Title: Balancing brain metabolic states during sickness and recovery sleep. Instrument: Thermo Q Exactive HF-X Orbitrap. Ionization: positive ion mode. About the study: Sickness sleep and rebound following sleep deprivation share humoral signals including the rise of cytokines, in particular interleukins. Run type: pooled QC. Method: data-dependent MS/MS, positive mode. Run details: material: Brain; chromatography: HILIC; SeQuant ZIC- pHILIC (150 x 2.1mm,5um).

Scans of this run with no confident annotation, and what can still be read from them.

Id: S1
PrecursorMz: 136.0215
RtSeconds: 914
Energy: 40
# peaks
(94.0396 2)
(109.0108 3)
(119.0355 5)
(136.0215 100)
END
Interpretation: Best ion formula, uncertain: C7H6NS+. The spectrum may be mixed.

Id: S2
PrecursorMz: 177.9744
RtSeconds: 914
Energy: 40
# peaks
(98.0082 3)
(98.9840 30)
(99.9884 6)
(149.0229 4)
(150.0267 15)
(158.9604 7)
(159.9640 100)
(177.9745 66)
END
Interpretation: Ion formula CH7O6P2+; adduct and structure open. What was isolated is the M+1 isotope of that ion.

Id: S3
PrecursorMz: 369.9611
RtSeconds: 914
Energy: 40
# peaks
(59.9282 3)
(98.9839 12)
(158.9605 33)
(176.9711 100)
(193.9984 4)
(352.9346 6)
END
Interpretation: Reads as inorganic or metal-containing ion.

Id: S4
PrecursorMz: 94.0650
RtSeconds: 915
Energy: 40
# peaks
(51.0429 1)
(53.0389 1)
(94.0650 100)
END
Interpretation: Ion formula C6H8N+; adduct and structure open. May be an in-source fragment.

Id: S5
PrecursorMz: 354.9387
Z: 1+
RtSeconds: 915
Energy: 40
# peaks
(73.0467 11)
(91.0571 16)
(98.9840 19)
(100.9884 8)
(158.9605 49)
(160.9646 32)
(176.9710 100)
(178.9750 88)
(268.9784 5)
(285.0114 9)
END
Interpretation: Reads as inorganic or metal-containing ion.

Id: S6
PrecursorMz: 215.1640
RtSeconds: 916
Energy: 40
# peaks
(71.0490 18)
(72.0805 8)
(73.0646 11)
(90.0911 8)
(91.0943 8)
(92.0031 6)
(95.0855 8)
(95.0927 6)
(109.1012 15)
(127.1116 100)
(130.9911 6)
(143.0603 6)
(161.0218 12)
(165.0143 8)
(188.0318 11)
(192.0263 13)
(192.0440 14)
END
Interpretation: Likely formula C12H22O3 ([M+H]+, ion C12H23O3+). This scan alone may not settle the call.
Annotated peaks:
m/z 71.0490 C4H7O+
m/z 73.0646 C4H9O+
m/z 95.0855 C7H11+
m/z 109.1012 C8H13+
m/z 127.1116 C8H15O+

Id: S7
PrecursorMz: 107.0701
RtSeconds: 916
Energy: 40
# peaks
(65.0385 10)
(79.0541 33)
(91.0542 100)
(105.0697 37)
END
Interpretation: Ion formula C4H11O3+; adduct and structure open. This scan alone may not settle the call. Much of the strong signal is not assigned to this ion.

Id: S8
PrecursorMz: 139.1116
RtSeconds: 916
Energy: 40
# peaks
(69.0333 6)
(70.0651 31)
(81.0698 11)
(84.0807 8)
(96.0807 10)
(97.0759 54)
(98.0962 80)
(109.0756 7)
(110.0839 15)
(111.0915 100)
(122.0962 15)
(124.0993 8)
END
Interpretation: Fragments with one fitting formula: 111.0915 C6H11N2+, 109.0756 C6H9N2+, 98.0962 C6H12N+, 97.0759 C5H9N2+, 96.0807 C6H10N+, 84.0807 C5H10N+, 81.0698 C6H9+, 70.0651 C4H8N+, 69.0333 C4H5O+. The spectrum may be mixed.

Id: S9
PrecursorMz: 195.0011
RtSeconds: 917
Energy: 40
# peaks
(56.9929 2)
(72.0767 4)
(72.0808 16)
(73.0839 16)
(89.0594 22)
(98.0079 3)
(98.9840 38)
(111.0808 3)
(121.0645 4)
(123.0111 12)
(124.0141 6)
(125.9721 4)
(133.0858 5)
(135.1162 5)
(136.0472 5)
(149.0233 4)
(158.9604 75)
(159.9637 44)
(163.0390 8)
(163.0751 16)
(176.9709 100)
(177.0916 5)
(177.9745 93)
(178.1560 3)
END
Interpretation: Ion formula CH10NO6P2+; adduct and structure open. What was isolated is the M+1 isotope of that ion. The spectrum may be mixed.

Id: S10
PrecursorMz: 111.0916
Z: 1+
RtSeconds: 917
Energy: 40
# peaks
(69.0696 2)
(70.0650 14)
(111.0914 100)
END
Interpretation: Ion formula C6H11N2+; adduct and structure open. This scan alone may not settle the call.
Annotated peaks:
m/z 69.0696 C5H9+
m/z 70.0650 C4H8N+
m/z 111.0914 precursor

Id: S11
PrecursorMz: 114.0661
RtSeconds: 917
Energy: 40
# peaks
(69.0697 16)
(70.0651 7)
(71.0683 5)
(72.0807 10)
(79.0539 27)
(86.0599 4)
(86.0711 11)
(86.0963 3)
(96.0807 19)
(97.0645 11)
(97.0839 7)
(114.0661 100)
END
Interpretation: Ion formula C4H8N3O+; adduct and structure open. This scan alone may not settle the call. The spectrum may be mixed.

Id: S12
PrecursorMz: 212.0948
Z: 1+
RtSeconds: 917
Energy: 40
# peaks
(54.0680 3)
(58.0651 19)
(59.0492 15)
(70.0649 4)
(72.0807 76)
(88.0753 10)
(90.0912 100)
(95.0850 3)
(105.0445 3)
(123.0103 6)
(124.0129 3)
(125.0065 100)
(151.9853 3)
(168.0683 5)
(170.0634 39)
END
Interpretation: Likely formula C7H17NO4S ([M+H]+, ion C7H18NO4S+).
Chance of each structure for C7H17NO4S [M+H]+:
C[N+](C)(CCO)CCCS(=O)(=O)[O-]: 34%
CCN(CCO)CCCS(=O)(=O)O (in silico): 4%
not listed: 62%
Annotated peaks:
m/z 58.0651 C3H8N+
m/z 59.0492 C3H7O+
m/z 70.0649 C4H8N+
m/z 72.0807 C4H10N+
m/z 88.0753 C4H10NO+
m/z 90.0912 C4H12NO+
m/z 123.0103 C3H7O3S+
m/z 168.0683 C5H14NO3S+

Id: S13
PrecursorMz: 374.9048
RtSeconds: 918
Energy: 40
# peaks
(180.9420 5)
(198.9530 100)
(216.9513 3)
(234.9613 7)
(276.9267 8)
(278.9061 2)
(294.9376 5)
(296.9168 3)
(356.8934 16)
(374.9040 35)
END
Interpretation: Reads as inorganic or metal-containing ion. The spectrum may be mixed.

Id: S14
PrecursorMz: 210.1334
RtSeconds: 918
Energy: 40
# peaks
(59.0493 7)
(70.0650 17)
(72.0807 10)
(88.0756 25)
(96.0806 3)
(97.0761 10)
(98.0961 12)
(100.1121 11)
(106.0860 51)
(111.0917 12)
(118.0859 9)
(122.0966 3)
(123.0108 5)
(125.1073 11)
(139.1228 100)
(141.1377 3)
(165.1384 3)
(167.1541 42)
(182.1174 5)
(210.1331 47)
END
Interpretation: Best ion formula, uncertain: C8H20NO5+. The call may need more than this one scan. The spectrum may be mixed.

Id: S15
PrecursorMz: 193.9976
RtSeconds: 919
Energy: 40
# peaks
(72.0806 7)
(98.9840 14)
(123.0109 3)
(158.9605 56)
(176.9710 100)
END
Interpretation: Likely Medronic acid, O=P(O)(O)CP(=O)(O)O (CH6O6P2, [M+NH4]+).
Chance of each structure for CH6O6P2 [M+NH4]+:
Medronic acid, O=P(O)(O)CP(=O)(O)O: 80%
not listed: 20%
Annotated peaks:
m/z 158.9605 CH5O5P2+
m/z 176.9710 CH7O6P2+

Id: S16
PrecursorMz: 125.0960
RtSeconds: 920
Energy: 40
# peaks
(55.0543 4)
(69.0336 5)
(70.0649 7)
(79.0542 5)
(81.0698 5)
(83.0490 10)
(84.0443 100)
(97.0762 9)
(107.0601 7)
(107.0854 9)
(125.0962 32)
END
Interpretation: Best ion formula, uncertain: C8H13O+. The spectrum may be mixed.
